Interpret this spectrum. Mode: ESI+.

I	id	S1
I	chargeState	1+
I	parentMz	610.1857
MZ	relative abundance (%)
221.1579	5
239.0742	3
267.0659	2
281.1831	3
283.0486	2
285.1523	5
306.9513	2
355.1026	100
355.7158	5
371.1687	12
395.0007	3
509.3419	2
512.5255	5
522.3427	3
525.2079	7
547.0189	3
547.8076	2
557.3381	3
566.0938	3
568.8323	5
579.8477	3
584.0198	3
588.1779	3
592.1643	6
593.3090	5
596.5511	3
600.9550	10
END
Likely siloxane background ion. A better scan would help confirm this. Retention time: 1.6 min.

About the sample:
Species: Homo sapiens
Acquired on: LTQ Orbitrap Velos
This injection: time: 12 h; treatment: mock infection (no virus); material: primary lung fibroblasts; method: lipidomics LC-MS/MS, positive mode, HSS T3, LTQ Orbitrap Velos
Project: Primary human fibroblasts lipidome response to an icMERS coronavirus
